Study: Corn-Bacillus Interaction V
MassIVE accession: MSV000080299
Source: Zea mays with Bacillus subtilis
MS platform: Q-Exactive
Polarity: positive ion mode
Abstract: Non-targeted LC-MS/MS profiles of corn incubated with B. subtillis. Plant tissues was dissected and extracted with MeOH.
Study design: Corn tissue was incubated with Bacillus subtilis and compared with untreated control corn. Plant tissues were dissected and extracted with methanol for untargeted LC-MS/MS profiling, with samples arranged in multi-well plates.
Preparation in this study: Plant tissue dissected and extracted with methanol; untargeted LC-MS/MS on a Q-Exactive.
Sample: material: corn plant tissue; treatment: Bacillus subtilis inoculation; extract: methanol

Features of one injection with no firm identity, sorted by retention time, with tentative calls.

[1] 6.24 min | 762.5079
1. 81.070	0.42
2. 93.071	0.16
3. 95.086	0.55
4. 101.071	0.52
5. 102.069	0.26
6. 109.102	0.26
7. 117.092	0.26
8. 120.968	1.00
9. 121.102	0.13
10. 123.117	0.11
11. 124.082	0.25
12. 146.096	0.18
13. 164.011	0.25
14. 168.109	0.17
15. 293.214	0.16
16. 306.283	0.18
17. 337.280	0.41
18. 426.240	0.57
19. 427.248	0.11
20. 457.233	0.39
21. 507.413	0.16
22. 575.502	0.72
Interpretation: Likely the lipid PE 36:4 (C41H74NO8P, [M+Na]+). This ion alone may not settle the call. (p = 0.80)

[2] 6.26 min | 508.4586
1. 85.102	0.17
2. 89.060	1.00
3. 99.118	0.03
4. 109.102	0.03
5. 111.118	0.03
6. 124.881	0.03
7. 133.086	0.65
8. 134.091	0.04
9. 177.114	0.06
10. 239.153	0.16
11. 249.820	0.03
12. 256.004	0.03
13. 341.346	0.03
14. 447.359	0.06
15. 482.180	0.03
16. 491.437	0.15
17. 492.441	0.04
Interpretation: Tentatively 2-[2-[2-[2-(2-octadecoxyethoxy)ethoxy]ethoxy]ethoxy]ethanol, CCCCCCCCCCCCCCCCCCOCCOCCOCCOCCOCCO or a related isomer (C28H58O6, [M+NH4]+). Likely class: Organooxygen compounds. (p = 0.59).
Structure candidates for C28H58O6 [M+NH4]+, most likely first: 2-[2-[2-[2-(2-octadecoxyethoxy)ethoxy]ethoxy]ethoxy]ethanol, CCCCCCCCCCCCCCCCCCOCCOCCOCCOCCOCCO 0.59; none of these 0.41

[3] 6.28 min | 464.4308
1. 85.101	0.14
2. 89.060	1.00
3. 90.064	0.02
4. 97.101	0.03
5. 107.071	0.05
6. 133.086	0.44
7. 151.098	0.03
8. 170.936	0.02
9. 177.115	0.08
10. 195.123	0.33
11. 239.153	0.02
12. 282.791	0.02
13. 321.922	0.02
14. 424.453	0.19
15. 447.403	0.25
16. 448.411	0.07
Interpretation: Losses from the precursor: NH3 to 447.403. Main product ions: 447.403 C26H55O5+, 195.123 C8H19O5+, 85.101 C6H13+. Tentatively 2-[2-[2-(2-octadecoxyethoxy)ethoxy]ethoxy]ethanol, CCCCCCCCCCCCCCCCCCOCCOCCOCCOCCO or a related isomer (C26H54O5, [M+NH4]+). Likely class: Organooxygen compounds. (p = 0.68).
Structure candidates for C26H54O5 [M+NH4]+, most likely first: 2-[2-[2-(2-octadecoxyethoxy)ethoxy]ethoxy]ethanol, CCCCCCCCCCCCCCCCCCOCCOCCOCCOCCO 0.68; none of these 0.32

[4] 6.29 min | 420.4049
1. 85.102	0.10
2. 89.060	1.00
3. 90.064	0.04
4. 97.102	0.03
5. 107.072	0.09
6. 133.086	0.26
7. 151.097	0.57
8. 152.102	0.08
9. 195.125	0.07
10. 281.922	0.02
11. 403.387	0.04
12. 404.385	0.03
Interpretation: Fragment formulas: 151.097 C6H15O4+, 85.102 C6H13+. Tentatively 2-[2-(2-octadecoxyethoxy)ethoxy]ethanol, CCCCCCCCCCCCCCCCCCOCCOCCOCCO or a related isomer (C24H50O4, [M+NH4]+). (p = 0.65).
Structure candidates for C24H50O4 [M+NH4]+, most likely first: 2-[2-(2-octadecoxyethoxy)ethoxy]ethanol, CCCCCCCCCCCCCCCCCCOCCOCCOCCO 0.65; CC(C)CCCCCCCCCCCCCCCOCCOCCOCCO (in silico) 0.03; none of these 0.32

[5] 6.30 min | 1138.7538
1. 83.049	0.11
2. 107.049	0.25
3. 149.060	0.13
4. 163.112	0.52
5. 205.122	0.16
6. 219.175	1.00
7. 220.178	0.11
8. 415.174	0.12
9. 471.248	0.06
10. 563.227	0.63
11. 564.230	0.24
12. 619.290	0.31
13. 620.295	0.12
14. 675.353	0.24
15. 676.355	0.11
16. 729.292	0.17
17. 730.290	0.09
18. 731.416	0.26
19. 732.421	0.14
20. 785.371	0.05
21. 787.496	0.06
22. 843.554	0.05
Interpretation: Fragments: 731.416 C44H59O9+, 729.292 C41H45O12+, 675.353 C40H51O9+, 219.175 C15H23O+, 163.112 C11H15O+, 107.049 C7H7O+. Tentative composition C69H104NO12+. (p = 0.55).
Structure candidates for C69H100O12 [M+NH4]+, most likely first: CC(C)(C)c1cc(CCC(=O)OC(OC(=O)CCc2cc(C(C)(C)C)c(O)c(C(C)(C)C)c2)(OC(=O)CCc2cc(C(C)(C)C)c(O)c(C(C)(C)C)c2)OC(=O)CCc2cc(C(C)(C)C)c(O)c(C(C)(C)C)c2)cc(C(C)(C)C)c1O 0.11; CC(C)(C)c1cc(CCC(=O)OCC(COC(=O)CCc2cc(C(C)(C)C)c(O)c(C(C)(C)C)c2)(COC(=O)CCc2cc(C(C)(C)C)c(O)c(C(C)(C)C)c2)COC(=O)CCc2cc(C(C)(C)C)c(O)c(C(C)(C)C)c2)ccc1O 0.09; none of these 0.80

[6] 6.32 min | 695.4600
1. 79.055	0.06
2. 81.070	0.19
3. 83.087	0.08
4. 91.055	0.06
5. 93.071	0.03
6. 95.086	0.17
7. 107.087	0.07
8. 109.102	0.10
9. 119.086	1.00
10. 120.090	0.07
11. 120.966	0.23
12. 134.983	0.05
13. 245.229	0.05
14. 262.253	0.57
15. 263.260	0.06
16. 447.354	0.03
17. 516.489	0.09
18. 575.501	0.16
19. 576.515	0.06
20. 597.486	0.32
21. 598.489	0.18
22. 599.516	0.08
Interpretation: Tentative composition C37H69NaO8P+. (p = 0.59)

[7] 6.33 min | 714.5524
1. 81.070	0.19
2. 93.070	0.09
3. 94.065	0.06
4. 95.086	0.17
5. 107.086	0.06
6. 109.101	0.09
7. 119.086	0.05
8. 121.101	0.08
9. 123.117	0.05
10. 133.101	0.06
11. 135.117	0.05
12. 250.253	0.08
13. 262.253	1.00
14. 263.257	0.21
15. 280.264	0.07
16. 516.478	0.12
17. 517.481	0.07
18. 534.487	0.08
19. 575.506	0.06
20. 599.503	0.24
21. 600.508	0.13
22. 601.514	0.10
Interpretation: A weak lead: HexCer 34:2;O3, C40H75NO9, [M+H]+. (p = 0.59)

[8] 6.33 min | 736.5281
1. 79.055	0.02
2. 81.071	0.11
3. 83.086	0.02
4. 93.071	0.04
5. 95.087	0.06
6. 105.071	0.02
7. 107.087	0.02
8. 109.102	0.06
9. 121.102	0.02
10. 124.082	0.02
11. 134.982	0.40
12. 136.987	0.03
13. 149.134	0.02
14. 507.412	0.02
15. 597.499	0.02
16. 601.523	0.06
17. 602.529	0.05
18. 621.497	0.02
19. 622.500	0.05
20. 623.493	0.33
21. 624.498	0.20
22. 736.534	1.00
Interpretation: Small ions: 121.102 C9H13+, 93.071 C7H9+, 79.055 C6H7+.

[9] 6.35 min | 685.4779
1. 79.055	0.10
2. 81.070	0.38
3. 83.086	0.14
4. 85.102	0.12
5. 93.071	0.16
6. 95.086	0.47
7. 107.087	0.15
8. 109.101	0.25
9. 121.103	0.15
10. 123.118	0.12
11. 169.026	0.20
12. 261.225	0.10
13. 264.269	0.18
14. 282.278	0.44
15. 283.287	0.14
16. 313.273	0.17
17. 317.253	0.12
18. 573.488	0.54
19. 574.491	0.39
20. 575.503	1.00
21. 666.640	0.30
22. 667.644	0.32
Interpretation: Tentatively CCC=CCC=CCC=CCCCCCCCC(=O)OC(COC(=O)CCCCCCCCCCCCCCC)COP(=O)(O)OC or a related isomer (C38H69O8P, [M+H]+). (p = 0.50).
Structure candidates for C38H69O8P [M+H]+, most likely first: CCC=CCC=CCC=CCCCCCCCC(=O)OC(COC(=O)CCCCCCCCCCCCCCC)COP(=O)(O)OC 0.50; CCC=CCC=CCC=CCCCCCCCC(=O)OCC(COP(=O)(O)OC)OC(=O)CCCCCCCCCCCCCCC (in silico) 0.03; none of these 0.47

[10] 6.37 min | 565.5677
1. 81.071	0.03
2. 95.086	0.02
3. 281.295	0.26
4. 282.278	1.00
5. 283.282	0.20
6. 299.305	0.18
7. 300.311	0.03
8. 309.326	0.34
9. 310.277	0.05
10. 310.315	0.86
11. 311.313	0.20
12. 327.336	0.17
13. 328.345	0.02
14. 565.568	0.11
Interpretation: Likely N-[2-(hexadecanoylamino)ethyl]octadecanamide, CCCCCCCCCCCCCCCCCC(=O)NCCNC(=O)CCCCCCCCCCCCCCC or a close isomer (C36H72N2O2, [M+H]+). Likely class: Fatty Acyls. (p = 0.73).
Structure candidates for C36H72N2O2 [M+H]+, most likely first: N-[2-(hexadecanoylamino)ethyl]octadecanamide, CCCCCCCCCCCCCCCCCC(=O)NCCNC(=O)CCCCCCCCCCCCCCC 0.73; none of these 0.27

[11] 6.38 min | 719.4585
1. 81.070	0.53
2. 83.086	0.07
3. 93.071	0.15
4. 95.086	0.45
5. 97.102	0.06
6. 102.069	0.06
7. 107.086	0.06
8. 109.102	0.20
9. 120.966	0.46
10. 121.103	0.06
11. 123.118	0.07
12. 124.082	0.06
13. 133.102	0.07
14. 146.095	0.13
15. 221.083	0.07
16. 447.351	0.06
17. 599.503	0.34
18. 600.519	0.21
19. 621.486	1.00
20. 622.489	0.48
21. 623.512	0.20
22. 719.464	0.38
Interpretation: Fragment formulas: 621.486 C39H66NaO4+, 95.086 C7H11+, 81.070 C6H9+. Tentative composition C39H69NaO8P+. (p = 0.55)

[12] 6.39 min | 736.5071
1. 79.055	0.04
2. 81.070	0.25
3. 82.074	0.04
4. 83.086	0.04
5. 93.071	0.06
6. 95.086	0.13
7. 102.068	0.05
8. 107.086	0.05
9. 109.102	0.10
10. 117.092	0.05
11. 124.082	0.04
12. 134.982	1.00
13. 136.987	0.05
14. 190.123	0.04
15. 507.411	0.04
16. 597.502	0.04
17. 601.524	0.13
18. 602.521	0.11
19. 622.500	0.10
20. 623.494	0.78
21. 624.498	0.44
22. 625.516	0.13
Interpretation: Small ions: 109.102 C8H13+, 107.086 C8H11+, 93.071 C7H9+, 81.070 C6H9+.

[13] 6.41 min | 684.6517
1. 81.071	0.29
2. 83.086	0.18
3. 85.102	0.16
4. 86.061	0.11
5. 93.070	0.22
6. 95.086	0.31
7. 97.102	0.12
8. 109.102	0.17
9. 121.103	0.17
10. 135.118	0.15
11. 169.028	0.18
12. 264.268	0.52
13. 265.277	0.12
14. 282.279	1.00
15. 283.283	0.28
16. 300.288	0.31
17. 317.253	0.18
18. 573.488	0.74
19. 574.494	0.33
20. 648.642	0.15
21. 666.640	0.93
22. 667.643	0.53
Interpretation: Losses from the precursor: H2O to 666.640. Fragment formulas: 666.640 C42H84NO4+, 300.288 C18H38NO2+, 282.279 C18H36NO+, 264.268 C18H34N+. Likely the lipid Cer 42:0;O4 (C42H85NO5, [M+H]+). (p = 0.72)

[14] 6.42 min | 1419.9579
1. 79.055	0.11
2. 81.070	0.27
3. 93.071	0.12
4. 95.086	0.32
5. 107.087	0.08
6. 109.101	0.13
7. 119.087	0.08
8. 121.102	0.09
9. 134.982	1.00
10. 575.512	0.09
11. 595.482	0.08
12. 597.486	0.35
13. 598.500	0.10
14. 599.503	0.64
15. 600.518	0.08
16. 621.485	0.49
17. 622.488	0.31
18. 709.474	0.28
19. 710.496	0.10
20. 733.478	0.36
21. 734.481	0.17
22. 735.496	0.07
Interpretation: Small ions: 109.101 C8H13+, 95.086 C7H11+, 93.071 C7H9+, 81.070 C6H9+, 79.055 C6H7+.

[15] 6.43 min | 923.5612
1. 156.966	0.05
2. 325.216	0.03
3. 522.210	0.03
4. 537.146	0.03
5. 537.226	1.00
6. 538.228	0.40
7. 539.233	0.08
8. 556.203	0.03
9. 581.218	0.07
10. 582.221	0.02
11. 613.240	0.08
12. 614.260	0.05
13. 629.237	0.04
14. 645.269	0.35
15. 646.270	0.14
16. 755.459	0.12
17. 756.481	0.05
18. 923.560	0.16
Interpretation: Tentative composition C56H76N4NaO6+. This ion alone may not settle the call. (p = 0.61)

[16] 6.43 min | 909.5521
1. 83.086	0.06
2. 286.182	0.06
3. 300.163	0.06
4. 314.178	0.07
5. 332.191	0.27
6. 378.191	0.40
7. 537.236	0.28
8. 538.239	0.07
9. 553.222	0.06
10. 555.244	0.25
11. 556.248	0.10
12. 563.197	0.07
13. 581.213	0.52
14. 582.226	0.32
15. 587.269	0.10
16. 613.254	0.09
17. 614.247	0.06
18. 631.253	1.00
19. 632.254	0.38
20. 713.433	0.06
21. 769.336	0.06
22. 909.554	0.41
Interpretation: Tentative composition C55H74N4NaO6+. This ion alone may not settle the call. (p = 0.60)

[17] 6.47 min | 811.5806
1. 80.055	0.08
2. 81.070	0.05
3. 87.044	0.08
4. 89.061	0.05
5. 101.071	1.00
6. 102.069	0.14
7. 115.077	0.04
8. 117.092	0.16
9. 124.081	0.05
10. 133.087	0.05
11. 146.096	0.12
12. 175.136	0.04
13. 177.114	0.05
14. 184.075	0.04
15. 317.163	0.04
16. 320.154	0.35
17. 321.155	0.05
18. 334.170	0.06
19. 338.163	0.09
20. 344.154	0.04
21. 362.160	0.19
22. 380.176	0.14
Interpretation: Small ions: 101.071 C4H9N2O+, 89.061 C4H9O2+, 87.044 C4H7O2+.

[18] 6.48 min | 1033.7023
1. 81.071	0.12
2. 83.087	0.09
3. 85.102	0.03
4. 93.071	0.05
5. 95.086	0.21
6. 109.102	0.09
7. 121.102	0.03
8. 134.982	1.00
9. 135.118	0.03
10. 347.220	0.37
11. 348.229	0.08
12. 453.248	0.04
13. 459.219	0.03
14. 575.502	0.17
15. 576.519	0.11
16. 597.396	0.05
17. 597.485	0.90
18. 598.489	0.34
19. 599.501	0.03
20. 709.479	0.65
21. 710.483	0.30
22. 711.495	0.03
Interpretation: Small ions: 95.086 C7H11+, 81.071 C6H9+.

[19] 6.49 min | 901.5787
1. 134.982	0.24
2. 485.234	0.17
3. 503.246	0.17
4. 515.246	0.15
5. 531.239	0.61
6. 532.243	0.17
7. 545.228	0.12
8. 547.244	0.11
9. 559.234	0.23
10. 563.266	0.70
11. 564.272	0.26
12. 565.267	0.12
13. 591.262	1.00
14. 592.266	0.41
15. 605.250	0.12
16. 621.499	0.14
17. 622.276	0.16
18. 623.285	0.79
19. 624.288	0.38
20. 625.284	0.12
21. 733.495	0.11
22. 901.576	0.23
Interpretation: C56H77N4O6+; most likely C56H76N4O6 as [M+H]+. No structure assigned. (p = 0.71).
Structure candidates for C56H76N4O6 [M+H]+, most likely first: C=CC1=C(C)C2=NC1=CC1=NC(=CC3=C(C)C4=C(O)C(OC)(C(=O)OC)C(=C5NC(=C2)C(C)C5CCC(=O)OCC=C(C)CCCC(C)CCCC(C)CCCC(C)C)C4=N3)C(CC)=C1C 0.19; none of these 0.81

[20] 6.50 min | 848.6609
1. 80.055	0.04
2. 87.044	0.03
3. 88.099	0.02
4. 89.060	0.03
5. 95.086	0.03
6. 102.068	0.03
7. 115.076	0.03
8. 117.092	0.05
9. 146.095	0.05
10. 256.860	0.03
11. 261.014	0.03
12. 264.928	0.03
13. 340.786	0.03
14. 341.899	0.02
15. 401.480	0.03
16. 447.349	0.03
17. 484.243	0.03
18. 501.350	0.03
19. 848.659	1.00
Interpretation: Composition C48H91NNaO9+; not identified further. This ion alone may not settle the call.

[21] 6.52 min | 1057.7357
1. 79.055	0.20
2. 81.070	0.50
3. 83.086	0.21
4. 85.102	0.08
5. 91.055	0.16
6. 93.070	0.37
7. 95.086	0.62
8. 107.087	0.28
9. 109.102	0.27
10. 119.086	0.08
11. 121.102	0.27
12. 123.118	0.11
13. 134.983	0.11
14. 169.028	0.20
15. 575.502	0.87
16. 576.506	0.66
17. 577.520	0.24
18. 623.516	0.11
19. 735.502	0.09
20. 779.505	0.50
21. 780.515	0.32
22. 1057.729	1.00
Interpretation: Small ions: 95.086 C7H11+, 93.070 C7H9+, 91.055 C7H7+, 81.070 C6H9+, 79.055 C6H7+.

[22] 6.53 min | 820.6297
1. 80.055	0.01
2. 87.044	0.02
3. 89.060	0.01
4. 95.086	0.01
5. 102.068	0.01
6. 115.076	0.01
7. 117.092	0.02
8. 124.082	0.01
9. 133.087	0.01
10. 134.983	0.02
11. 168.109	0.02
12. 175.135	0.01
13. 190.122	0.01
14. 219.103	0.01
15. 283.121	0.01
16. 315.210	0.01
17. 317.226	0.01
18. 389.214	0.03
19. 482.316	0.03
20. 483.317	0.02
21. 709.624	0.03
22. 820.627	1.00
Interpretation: Likely the lipid HexCer 40:2;O3 (C46H87NO9, [M+Na]+). This ion alone may not settle the call. (p = 0.90)
